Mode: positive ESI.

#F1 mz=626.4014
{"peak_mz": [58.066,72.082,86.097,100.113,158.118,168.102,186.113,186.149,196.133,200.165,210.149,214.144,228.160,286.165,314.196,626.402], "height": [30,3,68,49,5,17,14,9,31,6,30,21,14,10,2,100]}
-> Fragments with one fitting formula: 168.102 C9H14NO2+, 158.118 C8H16NO2+, 100.113 C6H14N+. Retention 301 s.

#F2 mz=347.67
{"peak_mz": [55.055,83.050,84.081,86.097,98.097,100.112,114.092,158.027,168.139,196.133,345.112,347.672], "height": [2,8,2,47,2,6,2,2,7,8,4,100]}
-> Fragments with one fitting formula: 100.112 C6H14N+. Retention 303 s.

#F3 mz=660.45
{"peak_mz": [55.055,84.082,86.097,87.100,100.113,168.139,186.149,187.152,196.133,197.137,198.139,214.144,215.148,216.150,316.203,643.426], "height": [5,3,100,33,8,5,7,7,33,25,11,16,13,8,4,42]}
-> Fragments with one fitting formula: 100.113 C6H14N+. Retention 303 s.

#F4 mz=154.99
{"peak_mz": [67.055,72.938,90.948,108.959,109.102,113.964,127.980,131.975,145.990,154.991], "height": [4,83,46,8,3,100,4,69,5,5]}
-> Likely inorganic or metal-containing ion. Confidence 0.80. Retention 304 s.

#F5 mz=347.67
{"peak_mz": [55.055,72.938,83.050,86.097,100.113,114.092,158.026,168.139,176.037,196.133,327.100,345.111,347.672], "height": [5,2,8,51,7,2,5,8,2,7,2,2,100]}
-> Fragments with one fitting formula: 100.113 C6H14N+. Retention 306 s.

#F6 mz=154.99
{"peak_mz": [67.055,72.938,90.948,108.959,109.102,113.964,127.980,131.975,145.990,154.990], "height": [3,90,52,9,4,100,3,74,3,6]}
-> Likely inorganic or metal-containing ion. Confidence 0.80. Retention 306 s.

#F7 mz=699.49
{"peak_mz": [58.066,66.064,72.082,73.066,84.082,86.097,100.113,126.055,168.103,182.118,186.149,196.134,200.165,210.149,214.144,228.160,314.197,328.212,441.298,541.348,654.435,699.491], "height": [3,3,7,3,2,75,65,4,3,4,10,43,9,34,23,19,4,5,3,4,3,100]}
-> Fragments with one fitting formula: 126.055 C6H8NO2+, 100.113 C6H14N+. Retention 307 s.

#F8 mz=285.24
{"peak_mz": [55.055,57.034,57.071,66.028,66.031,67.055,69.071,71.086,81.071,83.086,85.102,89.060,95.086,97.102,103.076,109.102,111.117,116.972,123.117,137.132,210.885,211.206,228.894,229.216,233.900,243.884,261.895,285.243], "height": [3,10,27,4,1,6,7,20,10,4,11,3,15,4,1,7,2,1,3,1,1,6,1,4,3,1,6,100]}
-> Fragments with one fitting formula: 83.086 C6H11+. Retention 308 s.

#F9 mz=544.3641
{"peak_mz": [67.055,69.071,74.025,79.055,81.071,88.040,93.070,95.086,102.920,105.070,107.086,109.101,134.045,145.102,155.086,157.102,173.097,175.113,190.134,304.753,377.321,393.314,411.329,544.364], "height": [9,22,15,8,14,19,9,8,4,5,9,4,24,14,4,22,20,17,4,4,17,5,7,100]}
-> Fragments with one fitting formula: 157.102 C12H13+, 155.086 C12H11+, 145.102 C11H13+, 105.070 C8H9+, 95.086 C7H11+, 93.070 C7H9+. Retention 308 s.

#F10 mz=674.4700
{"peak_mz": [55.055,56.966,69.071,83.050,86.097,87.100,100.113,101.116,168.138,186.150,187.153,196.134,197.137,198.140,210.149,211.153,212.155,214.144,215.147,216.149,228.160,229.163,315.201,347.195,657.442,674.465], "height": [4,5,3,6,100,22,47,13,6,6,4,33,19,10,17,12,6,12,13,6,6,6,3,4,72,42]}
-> Fragments with one fitting formula: 168.138 C10H18NO+, 100.113 C6H14N+. Retention 311 s.

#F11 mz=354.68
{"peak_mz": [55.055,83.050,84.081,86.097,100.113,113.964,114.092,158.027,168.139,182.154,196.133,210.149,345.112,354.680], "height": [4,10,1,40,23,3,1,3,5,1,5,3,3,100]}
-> Fragments with one fitting formula: 100.113 C6H14N+. Retention 314 s.

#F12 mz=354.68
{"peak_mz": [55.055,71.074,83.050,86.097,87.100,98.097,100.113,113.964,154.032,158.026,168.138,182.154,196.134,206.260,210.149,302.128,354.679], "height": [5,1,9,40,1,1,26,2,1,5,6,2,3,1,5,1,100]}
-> Fragments with one fitting formula: 100.113 C6H14N+. Retention 316 s.

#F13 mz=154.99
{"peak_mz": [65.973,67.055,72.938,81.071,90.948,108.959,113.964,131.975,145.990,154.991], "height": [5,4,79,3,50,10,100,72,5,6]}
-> Likely inorganic or metal-containing ion. Confidence 0.80. Retention 316 s.

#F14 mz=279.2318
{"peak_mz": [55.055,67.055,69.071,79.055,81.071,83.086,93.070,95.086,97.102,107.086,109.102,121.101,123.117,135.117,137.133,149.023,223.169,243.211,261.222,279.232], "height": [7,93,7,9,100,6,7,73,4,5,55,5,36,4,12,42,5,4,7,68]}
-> Fragments with one fitting formula: 137.133 C10H17+, 123.117 C9H15+, 121.101 C9H13+, 109.102 C8H13+, 107.086 C8H11+, 95.086 C7H11+, 93.070 C7H9+, 83.086 C6H11+. Retention 323 s.

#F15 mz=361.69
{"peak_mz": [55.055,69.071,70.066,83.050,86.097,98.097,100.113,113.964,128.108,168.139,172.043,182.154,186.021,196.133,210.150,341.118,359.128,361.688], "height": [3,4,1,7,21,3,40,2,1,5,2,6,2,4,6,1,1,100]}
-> Fragments with one fitting formula: 100.113 C6H14N+, 98.097 C6H12N+. Retention 323 s.

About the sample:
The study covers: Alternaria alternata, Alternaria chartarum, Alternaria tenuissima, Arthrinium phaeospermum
Mass spectrometer: Q Exactive Plus
Study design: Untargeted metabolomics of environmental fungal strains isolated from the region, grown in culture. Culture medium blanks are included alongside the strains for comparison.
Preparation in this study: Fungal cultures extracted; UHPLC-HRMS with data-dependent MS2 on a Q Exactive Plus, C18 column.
Method: UHPLC-HRMS ddMS2 C18 Q Exactive Plus
Data set: environmental fungi dataset 01
